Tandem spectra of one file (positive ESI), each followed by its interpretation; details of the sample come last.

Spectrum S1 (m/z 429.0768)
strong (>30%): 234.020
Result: Ion formula probably C12H26KN2O8S2+. Another ion of the same compound would help confirm this. (p = 0.75). Elutes at 6.3 min. Energy setting: 30.
Peak formulas, by exact mass: 234.020 = C6H13KNO4S+ (loss of C6H13NO4S)

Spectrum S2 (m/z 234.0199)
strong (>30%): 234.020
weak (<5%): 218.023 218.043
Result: Ion formula probably C6H13KNO4S+. Another ion of the same compound would help confirm this. Elutes at 6.4 min. Energy setting: 30.

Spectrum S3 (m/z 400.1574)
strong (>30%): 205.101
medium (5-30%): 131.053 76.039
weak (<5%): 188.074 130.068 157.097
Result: By mass alone: 76.039 C2H6NO2+. Elutes at 6.4 min. Energy setting: 30.

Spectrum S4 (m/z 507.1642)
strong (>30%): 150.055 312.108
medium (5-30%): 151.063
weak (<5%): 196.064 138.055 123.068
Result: Formula candidates: C20H31N2O11S+ 0.21. Elutes at 6.4 min. Energy setting: 30.

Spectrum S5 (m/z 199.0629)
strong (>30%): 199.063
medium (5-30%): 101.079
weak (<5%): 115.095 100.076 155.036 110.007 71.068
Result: The ion is C6H13FNO3S+. The selected precursor is its M+1 isotope peak. Elutes at 6.3 min. Energy setting: 30.

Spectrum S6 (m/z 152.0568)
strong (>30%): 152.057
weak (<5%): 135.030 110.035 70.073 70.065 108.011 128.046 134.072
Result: The ion is C5H6N5O+. Elutes at 6.4 min. Energy setting: 30.

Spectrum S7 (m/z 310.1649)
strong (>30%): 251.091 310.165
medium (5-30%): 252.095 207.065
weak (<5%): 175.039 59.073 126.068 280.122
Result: Likely multiply charged ion. Another ion of the same compound would help confirm this. (p = 0.90). Elutes at 6.3 min. Energy setting: 30.

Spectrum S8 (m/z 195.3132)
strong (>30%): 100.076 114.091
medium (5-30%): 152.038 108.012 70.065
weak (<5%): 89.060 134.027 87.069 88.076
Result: Unknown. Elutes at 6.3 min. Energy setting: 30.

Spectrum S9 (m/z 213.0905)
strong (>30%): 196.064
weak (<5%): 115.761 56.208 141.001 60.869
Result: The ion is C6H17N2O4S+. This scan alone may not settle the call. (p = 0.98). Elutes at 6.3 min. Energy setting: 30.
Peak formulas, by exact mass: 196.064 = C6H14NO4S+ (loss of NH3)
Possible structures for C6H13NO4S [M+NH4]+ (probability): 0.30 MES, O=S(=O)(O)CCN1CCOCC1; 0.70 other

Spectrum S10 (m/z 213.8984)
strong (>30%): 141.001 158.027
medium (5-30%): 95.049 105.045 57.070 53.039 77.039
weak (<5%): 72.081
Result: Unassigned. Elutes at 6.3 min. Energy setting: 30.

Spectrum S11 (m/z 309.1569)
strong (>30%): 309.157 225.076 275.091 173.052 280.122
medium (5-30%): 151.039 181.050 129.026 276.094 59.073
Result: No annotation. Elutes at 6.3 min. Energy setting: 30.

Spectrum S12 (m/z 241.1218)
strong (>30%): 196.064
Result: The ion is C8H21N2O4S+. This scan alone may not settle the call. (p = 0.92). Elutes at 6.4 min. Energy setting: 30.
Peak formulas, by exact mass: 196.064 = C6H14NO4S+ (loss of C2H7N)

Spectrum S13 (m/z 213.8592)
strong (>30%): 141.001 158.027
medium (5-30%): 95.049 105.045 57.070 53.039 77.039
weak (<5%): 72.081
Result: Unknown. The spectrum may be mixed. Elutes at 6.3 min. Energy setting: 30.

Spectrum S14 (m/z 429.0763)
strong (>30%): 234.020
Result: Ion formula probably C12H26KN2O8S2+. Another ion of the same compound would help confirm this. (p = 0.77). Elutes at 6.3 min. Energy setting: 30.
Peak formulas, by exact mass: 234.020 = C6H13KNO4S+ (loss of C6H13NO4S)

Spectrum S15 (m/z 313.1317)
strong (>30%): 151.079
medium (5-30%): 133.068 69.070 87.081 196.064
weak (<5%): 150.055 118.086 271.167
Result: Likely formula C12H24O7S ([M+H]+, ion C12H25O7S+). (p = 0.76). Elutes at 6.3 min. Energy setting: 30.
Peak formulas, by exact mass: 151.079 = C6H15O2S+ (loss of C6H10O5); 133.068 = C6H13OS+ (loss of C6H12O6); 87.081 = C5H11O+; 69.070 = C5H9+
Possible structures for C12H24O7S [M+H]+ (probability): 0.14 C[S+]([O-])CCCCCOC1OC(CO)C(O)C(O)C1O (in silico); 0.86 other

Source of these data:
Species: Arabidopsis thaliana
Mass spectrometer: Thermo Q Exactive HF hybrid Orbitrap
This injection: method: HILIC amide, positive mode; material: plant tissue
Dataset: Arabidopsis Nit1 knockout metabolomics
